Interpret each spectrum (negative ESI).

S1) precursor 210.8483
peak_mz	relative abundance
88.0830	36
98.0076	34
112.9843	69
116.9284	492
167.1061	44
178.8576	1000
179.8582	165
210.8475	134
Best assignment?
Reads as inorganic or metal-containing ion. Confidence 0.80. The spectrum may be mixed. It comes off at 26.9 min. Collision energy 21.5.

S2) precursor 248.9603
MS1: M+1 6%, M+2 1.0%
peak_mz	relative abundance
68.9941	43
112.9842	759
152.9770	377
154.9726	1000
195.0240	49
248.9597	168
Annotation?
Reads as inorganic or metal-containing ion. Confidence 0.80. It comes off at 26.9 min. Collision energy 21.5.

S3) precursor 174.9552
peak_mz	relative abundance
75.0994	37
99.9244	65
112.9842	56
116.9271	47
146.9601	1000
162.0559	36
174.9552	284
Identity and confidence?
Reads as inorganic or metal-containing ion. This scan alone may not settle the call. Confidence 0.78. It comes off at 26.9 min. Collision energy 21.5.

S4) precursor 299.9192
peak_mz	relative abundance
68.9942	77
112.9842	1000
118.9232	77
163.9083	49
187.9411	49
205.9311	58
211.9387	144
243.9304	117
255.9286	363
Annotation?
Reads as inorganic or metal-containing ion. Confidence 0.80. It comes off at 26.9 min. Collision energy 21.5.

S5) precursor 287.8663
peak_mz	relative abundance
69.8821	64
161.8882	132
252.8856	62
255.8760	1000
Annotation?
Reads as inorganic or metal-containing ion. Confidence 0.65. It comes off at 27.0 min. Collision energy 21.5.

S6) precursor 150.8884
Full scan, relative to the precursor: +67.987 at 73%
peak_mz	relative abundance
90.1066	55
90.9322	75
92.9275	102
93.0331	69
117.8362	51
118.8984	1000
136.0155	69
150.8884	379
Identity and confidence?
Reads as inorganic or metal-containing ion. Confidence 0.80. It comes off at 26.9 min. Collision energy 21.5.

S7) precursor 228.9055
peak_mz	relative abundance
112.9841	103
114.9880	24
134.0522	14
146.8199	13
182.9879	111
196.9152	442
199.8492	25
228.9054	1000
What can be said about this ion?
Reads as inorganic or metal-containing ion. Confidence 0.80. It comes off at 26.9 min. Collision energy 21.5.

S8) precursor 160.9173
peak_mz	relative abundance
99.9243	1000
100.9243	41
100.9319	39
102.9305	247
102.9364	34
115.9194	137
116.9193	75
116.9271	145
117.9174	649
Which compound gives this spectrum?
Reads as inorganic or metal-containing ion. Confidence 0.80. The spectrum may be mixed. It comes off at 26.9 min. Collision energy 21.5.

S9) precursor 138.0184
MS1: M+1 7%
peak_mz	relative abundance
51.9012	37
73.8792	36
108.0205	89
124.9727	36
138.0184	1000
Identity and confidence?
Reads as inorganic or metal-containing ion. Confidence 0.65. It comes off at 26.9 min. Collision energy 21.5.

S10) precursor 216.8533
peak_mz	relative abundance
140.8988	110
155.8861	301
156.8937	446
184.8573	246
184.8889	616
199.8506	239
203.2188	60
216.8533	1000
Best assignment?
Reads as inorganic or metal-containing ion. Confidence 0.80. The spectrum may be mixed. It comes off at 27.0 min. Collision energy 21.5.

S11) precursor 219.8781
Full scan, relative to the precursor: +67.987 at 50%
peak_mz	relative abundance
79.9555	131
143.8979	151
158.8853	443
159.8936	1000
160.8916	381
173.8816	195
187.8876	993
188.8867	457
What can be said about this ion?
Reads as inorganic or metal-containing ion. Confidence 0.80. It comes off at 26.9 min. Collision energy 21.5.

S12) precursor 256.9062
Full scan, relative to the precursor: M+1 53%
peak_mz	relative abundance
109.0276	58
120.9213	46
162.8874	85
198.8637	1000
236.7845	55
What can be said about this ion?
Reads as inorganic or metal-containing ion. Confidence 0.65. It comes off at 26.9 min. Collision energy 21.5.

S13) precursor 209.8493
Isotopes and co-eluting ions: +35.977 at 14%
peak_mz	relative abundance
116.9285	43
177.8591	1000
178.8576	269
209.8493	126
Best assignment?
Reads as inorganic or metal-containing ion. This scan alone may not settle the call. Confidence 0.78. It comes off at 26.9 min. Collision energy 21.5.

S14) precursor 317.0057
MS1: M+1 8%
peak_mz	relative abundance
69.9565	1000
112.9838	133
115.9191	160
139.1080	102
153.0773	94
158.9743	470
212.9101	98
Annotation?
Reads as inorganic or metal-containing ion. Confidence 0.80. It comes off at 26.9 min. Collision energy 21.5.

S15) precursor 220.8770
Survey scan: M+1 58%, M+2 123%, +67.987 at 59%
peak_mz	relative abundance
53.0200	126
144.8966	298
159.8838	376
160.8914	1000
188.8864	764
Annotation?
Reads as inorganic or metal-containing ion. Confidence 0.80. It comes off at 26.9 min. Collision energy 21.5.

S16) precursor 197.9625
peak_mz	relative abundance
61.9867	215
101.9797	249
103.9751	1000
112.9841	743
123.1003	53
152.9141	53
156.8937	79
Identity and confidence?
Reads as inorganic or metal-containing ion. Confidence 0.80. It comes off at 26.9 min. Collision energy 21.5.

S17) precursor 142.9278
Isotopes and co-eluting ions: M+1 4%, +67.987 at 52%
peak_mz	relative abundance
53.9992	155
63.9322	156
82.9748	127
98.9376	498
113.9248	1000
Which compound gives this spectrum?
Reads as inorganic or metal-containing ion. Confidence 0.65. It comes off at 26.9 min. Collision energy 21.5.

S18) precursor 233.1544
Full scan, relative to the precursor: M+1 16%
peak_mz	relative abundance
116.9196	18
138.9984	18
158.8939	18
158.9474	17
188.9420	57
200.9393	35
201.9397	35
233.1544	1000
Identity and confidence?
Reads as inorganic or metal-containing ion. This scan alone may not settle the call. Confidence 0.78. It comes off at 26.9 min. Collision energy 21.5.

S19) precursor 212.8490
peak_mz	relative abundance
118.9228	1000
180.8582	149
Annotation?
Reads as inorganic or metal-containing ion. Confidence 0.80. The spectrum may be mixed. It comes off at 26.9 min. Collision energy 21.5.

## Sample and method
Species: Solanum lycopersicum
MS platform: Thermo Q Exactive Plus Orbitrap
Run details: method: C30 reversed phase, negative mode; treatment: control (no waterlogging); extract: isopropanol/chloroform/methanol lipid extraction; strain: Moneymaker; material: roots; chromatography: Reversed phase; Thermo Accucore C30 (150 x 2.1mm,2.6um)
Title: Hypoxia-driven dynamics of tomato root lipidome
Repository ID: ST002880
